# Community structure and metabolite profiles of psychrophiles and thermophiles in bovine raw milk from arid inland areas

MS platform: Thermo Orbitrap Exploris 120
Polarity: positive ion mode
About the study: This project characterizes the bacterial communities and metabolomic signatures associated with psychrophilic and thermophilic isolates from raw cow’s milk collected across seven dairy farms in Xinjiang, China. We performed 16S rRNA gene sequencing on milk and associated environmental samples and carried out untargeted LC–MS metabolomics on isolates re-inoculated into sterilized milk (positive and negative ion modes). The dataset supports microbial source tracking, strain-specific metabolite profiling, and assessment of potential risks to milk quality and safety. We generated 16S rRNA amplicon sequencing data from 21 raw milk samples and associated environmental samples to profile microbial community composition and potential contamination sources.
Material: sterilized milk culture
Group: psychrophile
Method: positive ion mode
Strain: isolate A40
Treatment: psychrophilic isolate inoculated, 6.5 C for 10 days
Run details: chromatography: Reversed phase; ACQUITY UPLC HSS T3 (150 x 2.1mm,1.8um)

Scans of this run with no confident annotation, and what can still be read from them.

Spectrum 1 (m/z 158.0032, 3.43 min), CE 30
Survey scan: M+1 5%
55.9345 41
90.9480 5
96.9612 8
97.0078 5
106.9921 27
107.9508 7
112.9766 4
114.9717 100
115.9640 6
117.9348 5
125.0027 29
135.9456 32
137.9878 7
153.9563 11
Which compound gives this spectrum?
Likely inorganic or metal-containing ion. Estimated probability 0.80.

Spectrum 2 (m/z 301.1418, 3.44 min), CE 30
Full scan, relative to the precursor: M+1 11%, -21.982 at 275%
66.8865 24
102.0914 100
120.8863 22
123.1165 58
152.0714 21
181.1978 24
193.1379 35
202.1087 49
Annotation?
Ion formula C16H22NaO4+; adduct and structure open. This ion alone may not settle the call. Some main peaks are unassigned, so the spectrum may be mixed.

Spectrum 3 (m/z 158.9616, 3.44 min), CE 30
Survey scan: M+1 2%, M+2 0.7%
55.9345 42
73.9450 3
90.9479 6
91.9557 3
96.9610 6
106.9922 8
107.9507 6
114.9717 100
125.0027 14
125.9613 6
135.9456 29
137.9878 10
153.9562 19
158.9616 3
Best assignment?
Likely inorganic or metal-containing ion. Estimated probability 0.80.

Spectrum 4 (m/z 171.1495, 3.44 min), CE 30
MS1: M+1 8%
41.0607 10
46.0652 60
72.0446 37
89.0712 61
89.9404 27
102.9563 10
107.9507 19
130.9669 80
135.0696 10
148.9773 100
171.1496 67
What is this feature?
Ion formula probably C9H19N2O+. Some main peaks are unassigned, so the spectrum may be mixed.

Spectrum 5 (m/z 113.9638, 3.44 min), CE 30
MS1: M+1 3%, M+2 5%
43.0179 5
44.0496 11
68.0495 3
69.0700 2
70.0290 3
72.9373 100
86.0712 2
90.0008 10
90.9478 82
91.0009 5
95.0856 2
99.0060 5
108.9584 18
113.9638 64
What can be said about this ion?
Likely iron adduct ion: FeC2H4NO+. Estimated probability 0.97.

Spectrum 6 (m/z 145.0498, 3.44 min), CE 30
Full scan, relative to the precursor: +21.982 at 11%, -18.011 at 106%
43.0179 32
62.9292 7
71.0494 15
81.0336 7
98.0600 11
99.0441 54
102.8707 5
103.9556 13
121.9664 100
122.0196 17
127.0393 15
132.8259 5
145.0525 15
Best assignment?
Ion formula C6H9O4+; adduct and structure open. Some main peaks are unassigned, so the spectrum may be mixed.

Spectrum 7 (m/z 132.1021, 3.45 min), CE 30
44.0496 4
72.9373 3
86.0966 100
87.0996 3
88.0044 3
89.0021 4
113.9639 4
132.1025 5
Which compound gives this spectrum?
Tentatively Leucine, CC(C)CC(N)C(=O)O or a related isomer (C6H13NO2, [M+H]+). Class: Carboxylic acids and derivatives. Estimated probability 0.61. The spectrum may be mixed.
Annotated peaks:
86.0966: C5H12N+ (CH2O2 lost)
132.1025: C6H14NO2+ precursor
Candidates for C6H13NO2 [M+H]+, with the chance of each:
Leucine, CC(C)CC(N)C(=O)O (0.61)
Isoleucine, CCC(C)C(N)C(=O)O (0.07)
none of these (0.32)

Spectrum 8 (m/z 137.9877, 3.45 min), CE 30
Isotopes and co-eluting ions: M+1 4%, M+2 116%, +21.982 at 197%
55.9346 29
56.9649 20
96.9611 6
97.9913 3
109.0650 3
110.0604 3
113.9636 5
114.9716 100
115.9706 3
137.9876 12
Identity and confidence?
Likely inorganic or metal-containing ion. Estimated probability 0.80.

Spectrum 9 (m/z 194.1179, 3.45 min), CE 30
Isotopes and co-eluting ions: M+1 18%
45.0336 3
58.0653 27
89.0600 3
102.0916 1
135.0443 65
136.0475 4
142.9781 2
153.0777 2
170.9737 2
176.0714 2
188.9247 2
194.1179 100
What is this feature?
[M]+ of C11H16NO2; best candidate, uncertain: (4-carboxyphenyl)methyl-trimethylazanium, C[N+](C)(C)Cc1ccc(C(=O)O)cc1. Estimated probability 0.56.
Annotated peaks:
45.0336: C2H5O+ (C9H11NO lost)
58.0653: C3H8N+ (C8H8O2 lost)
135.0443: C8H7O2+ (C3H9N lost)
194.1179: C11H16NO2+ precursor
Candidates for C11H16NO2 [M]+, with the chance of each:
(4-carboxyphenyl)methyl-trimethylazanium, C[N+](C)(C)Cc1ccc(C(=O)O)cc1 (0.56)
(3-carboxyphenyl)methyl-trimethylazanium, C[N+](C)(C)Cc1cccc(C(=O)O)c1 (0.06)
none of these (0.38)

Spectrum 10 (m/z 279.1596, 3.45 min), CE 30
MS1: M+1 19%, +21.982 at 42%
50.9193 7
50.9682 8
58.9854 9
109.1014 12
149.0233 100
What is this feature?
C16H23O4+; most likely C16H22O4 as [M+H]+. No structure assigned. Class: Benzene and substituted derivatives. Estimated probability 0.88.
Annotated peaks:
109.1014: C8H13+ (C8H10O4 lost)
149.0233: C8H5O3+ (C8H18O lost)
Candidates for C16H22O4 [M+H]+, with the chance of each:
Dibutyl phthalate, CCCCOC(=O)c1ccccc1C(=O)OCCCC (0.30)
Diisobutyl phthalate, CC(C)COC(=O)c1ccccc1C(=O)OCC(C)C (0.04)
Octyl hydrogen phthalate, CCCCCCCCOC(=O)c1ccccc1C(=O)O (0.04)
none of these (0.62)

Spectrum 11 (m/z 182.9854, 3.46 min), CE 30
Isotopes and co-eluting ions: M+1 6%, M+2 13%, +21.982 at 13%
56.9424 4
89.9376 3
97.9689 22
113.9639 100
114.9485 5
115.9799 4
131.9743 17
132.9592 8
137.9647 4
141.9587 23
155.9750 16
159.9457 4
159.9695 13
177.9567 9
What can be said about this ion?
Likely inorganic or metal-containing ion. Estimated probability 0.80.

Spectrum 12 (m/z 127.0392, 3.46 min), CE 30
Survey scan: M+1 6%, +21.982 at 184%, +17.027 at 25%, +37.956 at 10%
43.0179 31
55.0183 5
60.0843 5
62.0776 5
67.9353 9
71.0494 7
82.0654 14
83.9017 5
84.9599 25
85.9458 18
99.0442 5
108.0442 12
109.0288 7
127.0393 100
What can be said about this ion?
Ion formula C6H7O3+; adduct and structure open.

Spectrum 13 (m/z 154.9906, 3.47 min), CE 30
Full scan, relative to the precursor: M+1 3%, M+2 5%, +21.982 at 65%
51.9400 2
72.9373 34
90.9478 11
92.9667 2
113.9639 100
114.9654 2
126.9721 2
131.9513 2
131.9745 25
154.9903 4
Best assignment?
Likely inorganic or metal-containing ion. Estimated probability 0.80.

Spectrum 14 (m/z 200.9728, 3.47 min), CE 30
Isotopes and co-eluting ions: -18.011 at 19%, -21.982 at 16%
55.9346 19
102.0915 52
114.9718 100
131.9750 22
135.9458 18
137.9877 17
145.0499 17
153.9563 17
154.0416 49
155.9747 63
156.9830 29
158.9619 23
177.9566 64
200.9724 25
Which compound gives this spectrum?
Likely inorganic or metal-containing ion. Estimated probability 0.80.

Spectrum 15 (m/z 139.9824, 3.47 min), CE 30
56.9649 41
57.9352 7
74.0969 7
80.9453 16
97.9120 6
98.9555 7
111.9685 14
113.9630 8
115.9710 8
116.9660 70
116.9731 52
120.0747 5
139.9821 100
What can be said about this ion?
Likely inorganic or metal-containing ion. Estimated probability 0.80.
